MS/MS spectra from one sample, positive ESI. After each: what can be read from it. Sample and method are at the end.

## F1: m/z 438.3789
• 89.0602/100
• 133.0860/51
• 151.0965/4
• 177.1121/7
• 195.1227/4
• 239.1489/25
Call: C23H52NO6+; most likely C23H48O6 as [M+NH4]+. No structure assigned. Confidence 0.89. Observed at 10.6 min.
Possible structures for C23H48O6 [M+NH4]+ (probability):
- 2-[2-[2-[2-(2-tridecoxyethoxy)ethoxy]ethoxy]ethoxy]ethanol, CCCCCCCCCCCCCOCCOCCOCCOCCOCCO, p=0.20
- CCCCCCCCCCCC(C)OCCOCCOCCOCCOCCO (in silico), p=0.11
- something else, p=0.69
Assigned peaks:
- 239.1489 C10H23O6+
- 151.0965 C6H15O4+

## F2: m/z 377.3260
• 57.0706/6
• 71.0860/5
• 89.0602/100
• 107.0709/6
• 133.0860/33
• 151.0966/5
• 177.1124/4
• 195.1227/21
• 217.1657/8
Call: [M+H]+ of C21H44O5; a weak lead is 2-[2-[2-(2-tridecoxyethoxy)ethoxy]ethoxy]ethanol, CCCCCCCCCCCCCOCCOCCOCCOCCO or something close to it. Class: Organooxygen compounds. Confidence 0.57. Observed at 10.7 min.
Possible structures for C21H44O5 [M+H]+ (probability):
- 2-[2-[2-(2-tridecoxyethoxy)ethoxy]ethoxy]ethanol, CCCCCCCCCCCCCOCCOCCOCCOCCO, p=0.57
- something else, p=0.43
Assigned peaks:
- 195.1227 C8H19O5+
- 151.0966 C6H15O4+
- 107.0709 C4H11O3+
- 71.0860 C5H11+
- 57.0706 C4H9+

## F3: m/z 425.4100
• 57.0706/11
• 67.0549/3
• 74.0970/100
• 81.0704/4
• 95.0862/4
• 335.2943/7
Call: Formula candidates: C26H53N2O2+ (71% of fragment height). The first would be C26H52N2O2 as [M+H]+. If C26H53N2O2+: fragment formulas: 74.0970 C4H12N+, 57.0706 C4H9+. Observed at 10.7 min.

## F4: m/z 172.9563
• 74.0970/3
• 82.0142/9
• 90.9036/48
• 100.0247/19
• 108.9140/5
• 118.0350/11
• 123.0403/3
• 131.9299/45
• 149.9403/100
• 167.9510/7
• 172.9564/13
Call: Likely inorganic or metal-containing ion. Confidence 0.80. Observed at 10.7 min.

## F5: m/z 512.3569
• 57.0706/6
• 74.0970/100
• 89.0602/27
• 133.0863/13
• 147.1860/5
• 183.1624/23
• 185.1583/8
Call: Small ions: 133.0863 C6H13O3+, 89.0602 C4H9O2+, 74.0970 C4H12N+. Commonly read as 89.0602 (polyethylene glycol unit), though other structures fit. Observed at 10.7 min.

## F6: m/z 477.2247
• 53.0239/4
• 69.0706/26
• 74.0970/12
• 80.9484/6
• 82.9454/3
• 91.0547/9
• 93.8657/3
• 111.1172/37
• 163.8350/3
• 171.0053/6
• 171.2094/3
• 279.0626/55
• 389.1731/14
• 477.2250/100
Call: Ion formula C27H34NaO6+; adduct and structure open. Confidence 0.99. Observed at 10.7 min.
Assigned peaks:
- 477.2250 precursor
- 389.1731 C23H26NaO4+ (C4H8O2 lost)
- 111.1172 C8H15+
- 91.0547 C7H7+
- 69.0706 C5H9+

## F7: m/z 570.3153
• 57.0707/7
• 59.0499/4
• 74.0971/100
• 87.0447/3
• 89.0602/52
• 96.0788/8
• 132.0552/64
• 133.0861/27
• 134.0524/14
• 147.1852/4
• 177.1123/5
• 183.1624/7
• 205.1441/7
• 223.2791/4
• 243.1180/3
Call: Small ions: 133.0861 C6H13O3+, 89.0602 C4H9O2+, 74.0971 C4H12N+. Commonly read as 133.0861 (polyethylene glycol unit), 89.0602 (polyethylene glycol unit), though other structures fit. Formula candidates: C27H50NNaO8P+ (72% of fragment height). Observed at 10.8 min.

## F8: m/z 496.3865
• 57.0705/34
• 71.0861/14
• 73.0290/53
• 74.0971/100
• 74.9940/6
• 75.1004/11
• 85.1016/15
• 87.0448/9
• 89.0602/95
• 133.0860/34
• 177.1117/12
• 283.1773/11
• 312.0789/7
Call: Small ions: 133.0860 C6H13O3+, 89.0602 C4H9O2+, 87.0448 C4H7O2+, 85.1016 C6H13+, 74.0971 C4H12N+, 73.0290 C3H5O2+, 71.0861 C5H11+, 57.0705 C4H9+. Commonly read as 133.0860 (polyethylene glycol unit), 89.0602 (polyethylene glycol unit), though other structures fit. Observed at 10.8 min.

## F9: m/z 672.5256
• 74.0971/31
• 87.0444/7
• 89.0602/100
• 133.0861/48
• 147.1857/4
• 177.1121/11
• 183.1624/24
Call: Tentative composition C34H74NO11+. Confidence 0.87. Observed at 10.8 min.
Assigned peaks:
- 177.1121 C8H17O4+
- 133.0861 C6H13O3+
- 89.0602 C4H9O2+
- 87.0444 C4H7O2+

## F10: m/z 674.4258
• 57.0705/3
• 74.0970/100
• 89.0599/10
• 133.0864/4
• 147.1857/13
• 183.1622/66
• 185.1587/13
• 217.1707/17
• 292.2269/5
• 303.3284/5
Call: Small ions: 89.0599 C4H9O2+, 74.0970 C4H12N+. Observed at 10.8 min.

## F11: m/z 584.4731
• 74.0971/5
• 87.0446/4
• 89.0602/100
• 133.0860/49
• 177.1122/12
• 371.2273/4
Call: [M+NH4]+ of C30H62O9; a weak lead is CCCCCCCCCCCCCCOCCOCCOCCOCCOCCOCCOCCOCCO or something close to it. Class: Organooxygen compounds. Confidence 0.60. Observed at 10.8 min.
Possible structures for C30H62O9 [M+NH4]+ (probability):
- CCCCCCCCCCCCCCOCCOCCOCCOCCOCCOCCOCCOCCO, p=0.60
- something else, p=0.40
Assigned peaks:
- 177.1122 C8H17O4+
- 133.0860 C6H13O3+
- 89.0602 C4H9O2+

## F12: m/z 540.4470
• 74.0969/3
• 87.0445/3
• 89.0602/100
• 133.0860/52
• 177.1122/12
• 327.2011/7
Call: [M+NH4]+ of C28H58O8; a weak lead is CCCCCCCCCCCCCCOCCOCCOCCOCCOCCOCCOCCO or something close to it. Confidence 0.60. Observed at 10.8 min.
Possible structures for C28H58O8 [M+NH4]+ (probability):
- CCCCCCCCCCCCCCOCCOCCOCCOCCOCCOCCOCCO, p=0.60
- something else, p=0.40

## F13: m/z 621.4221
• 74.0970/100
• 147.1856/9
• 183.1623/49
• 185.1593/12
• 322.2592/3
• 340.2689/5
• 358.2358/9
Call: Small ions: 74.0970 C4H12N+. Formula candidates: C33H57N4O7+ (71% of fragment height). Observed at 10.9 min.

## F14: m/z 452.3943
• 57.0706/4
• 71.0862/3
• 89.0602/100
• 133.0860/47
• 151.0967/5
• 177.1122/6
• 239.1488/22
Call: [M+NH4]+ of C24H50O6; probably CCCCCCCCCCCCCCOCCOCCOCCOCCOCCO or a near isomer. Confidence 0.75. Observed at 10.9 min.
Possible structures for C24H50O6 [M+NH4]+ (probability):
- CCCCCCCCCCCCCCOCCOCCOCCOCCOCCO, p=0.75
- something else, p=0.25
Assigned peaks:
- 239.1488 C10H23O6+
- 151.0967 C6H15O4+

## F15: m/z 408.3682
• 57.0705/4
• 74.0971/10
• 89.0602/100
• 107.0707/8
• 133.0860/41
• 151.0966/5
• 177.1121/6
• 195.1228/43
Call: [M+NH4]+ of C22H46O5; a weak lead is 2-[2-[2-(2-tetradecoxyethoxy)ethoxy]ethoxy]ethanol, CCCCCCCCCCCCCCOCCOCCOCCOCCO or something close to it. Class: Organooxygen compounds. Confidence 0.65. Observed at 10.9 min.
Possible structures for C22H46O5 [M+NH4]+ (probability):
- 2-[2-[2-(2-tetradecoxyethoxy)ethoxy]ethoxy]ethanol, CCCCCCCCCCCCCCOCCOCCOCCOCCO, p=0.65
- something else, p=0.35
Assigned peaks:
- 195.1228 C8H19O5+
- 151.0966 C6H15O4+
- 107.0707 C4H11O3+
- 57.0705 C4H9+

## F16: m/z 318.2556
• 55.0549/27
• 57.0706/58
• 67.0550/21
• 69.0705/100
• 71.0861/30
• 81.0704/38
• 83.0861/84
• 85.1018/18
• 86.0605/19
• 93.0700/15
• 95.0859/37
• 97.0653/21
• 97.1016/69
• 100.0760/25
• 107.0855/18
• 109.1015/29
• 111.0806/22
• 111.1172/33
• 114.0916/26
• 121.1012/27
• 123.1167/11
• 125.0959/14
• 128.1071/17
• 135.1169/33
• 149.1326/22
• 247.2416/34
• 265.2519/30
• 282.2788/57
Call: Mass differences fit HCl to 282.2788. Small ions: 149.1326 C11H17+, 135.1169 C10H15+, 128.1071 C7H14NO+, 123.1167 C9H15+, 121.1012 C9H13+, 114.0916 C6H12NO+, 111.1172 C8H15+, 111.0806 C7H11O+, 109.1015 C8H13+, 107.0855 C8H11+, 100.0760 C5H10NO+, 97.1016 C7H13+, 97.0653 C6H9O+, 95.0859 C7H11+, 93.0700 C7H9+, 86.0605 C4H8NO+, 85.1018 C6H13+, 83.0861 C6H11+, 81.0704 C6H9+, 71.0861 C5H11+, 69.0705 C5H9+. Observed at 10.9 min.

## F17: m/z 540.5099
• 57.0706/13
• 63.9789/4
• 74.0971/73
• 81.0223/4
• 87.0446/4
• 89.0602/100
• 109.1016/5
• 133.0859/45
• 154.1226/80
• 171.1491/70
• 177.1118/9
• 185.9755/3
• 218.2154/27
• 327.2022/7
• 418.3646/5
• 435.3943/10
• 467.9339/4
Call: Small ions: 154.1226 C9H16NO+, 133.0859 C6H13O3+, 109.1016 C8H13+, 89.0602 C4H9O2+, 74.0971 C4H12N+. Commonly read as 133.0859 (polyethylene glycol unit), 89.0602 (polyethylene glycol unit), though other structures fit. Observed at 11.0 min.

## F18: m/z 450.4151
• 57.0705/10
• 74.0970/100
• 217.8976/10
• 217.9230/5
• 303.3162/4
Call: Small ions: 74.0970 C4H12N+, 57.0705 C4H9+. Observed at 11.0 min.

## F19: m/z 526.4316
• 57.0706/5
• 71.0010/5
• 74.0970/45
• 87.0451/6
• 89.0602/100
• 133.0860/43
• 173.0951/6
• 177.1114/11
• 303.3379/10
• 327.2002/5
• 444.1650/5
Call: Tentative composition C27H60NO8+. Confidence 0.62. Observed at 11.1 min.
Assigned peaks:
- 87.0451 C4H7O2+
- 57.0706 C4H9+

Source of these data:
Source given for the study: environmental samples
MS platform: Q Exactive
Method: LC-MS/MS positive mode, Q Exactive
Setting: CTD cast seawater
Material: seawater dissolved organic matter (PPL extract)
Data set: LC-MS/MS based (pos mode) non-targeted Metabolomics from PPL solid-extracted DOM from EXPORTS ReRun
